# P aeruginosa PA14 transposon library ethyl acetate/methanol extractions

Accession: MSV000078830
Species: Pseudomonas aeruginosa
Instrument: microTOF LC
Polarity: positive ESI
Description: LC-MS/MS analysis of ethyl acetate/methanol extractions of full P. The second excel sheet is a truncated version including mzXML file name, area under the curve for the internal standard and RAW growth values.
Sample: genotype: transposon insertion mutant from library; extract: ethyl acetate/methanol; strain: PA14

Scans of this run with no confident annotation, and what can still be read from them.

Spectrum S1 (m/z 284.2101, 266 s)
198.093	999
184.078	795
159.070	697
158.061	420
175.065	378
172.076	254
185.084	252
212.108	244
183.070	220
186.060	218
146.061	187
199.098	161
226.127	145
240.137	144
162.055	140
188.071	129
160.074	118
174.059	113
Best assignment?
Probably not a sample metabolite as such: calcium adduct ion, CaC14H32N2O+. Confidence 0.91.

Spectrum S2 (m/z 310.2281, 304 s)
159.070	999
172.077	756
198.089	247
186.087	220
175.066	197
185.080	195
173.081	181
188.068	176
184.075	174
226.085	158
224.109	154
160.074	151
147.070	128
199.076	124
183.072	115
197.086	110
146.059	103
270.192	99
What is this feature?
Probably not a sample metabolite as such: calcium adduct ion, CaC16H34N2O+. Confidence 0.59.

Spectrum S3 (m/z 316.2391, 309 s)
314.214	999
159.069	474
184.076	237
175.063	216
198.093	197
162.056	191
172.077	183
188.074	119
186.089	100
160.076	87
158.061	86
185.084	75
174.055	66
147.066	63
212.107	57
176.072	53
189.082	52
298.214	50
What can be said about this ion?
Probably not a sample metabolite as such: calcium adduct ion, CaC15H36N2O2+. Confidence 0.79.

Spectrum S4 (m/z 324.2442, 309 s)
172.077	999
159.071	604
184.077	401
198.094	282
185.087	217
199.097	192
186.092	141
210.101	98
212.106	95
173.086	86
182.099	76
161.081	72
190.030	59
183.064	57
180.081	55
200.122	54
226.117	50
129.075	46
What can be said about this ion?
Probably not a sample metabolite as such: calcium adduct ion, CaC17H36N2O+. Confidence 0.70.

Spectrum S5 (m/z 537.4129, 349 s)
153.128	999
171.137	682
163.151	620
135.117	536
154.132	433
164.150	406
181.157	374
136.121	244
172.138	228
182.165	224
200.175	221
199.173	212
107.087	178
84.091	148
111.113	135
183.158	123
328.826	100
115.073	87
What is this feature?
Ion formula probably C32H57O6+. Confidence 0.59.
Peak formulas, by exact mass: 135.117 C10H15+; 153.128 C10H17O+; 171.137 C10H19O2+; 181.157 C12H21O+

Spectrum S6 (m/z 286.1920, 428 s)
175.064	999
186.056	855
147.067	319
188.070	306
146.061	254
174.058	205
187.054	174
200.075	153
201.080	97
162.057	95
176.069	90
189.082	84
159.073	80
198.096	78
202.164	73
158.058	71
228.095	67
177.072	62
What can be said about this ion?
Probably not a sample metabolite as such: calcium adduct ion, CaC17H28N+. Confidence 0.81.
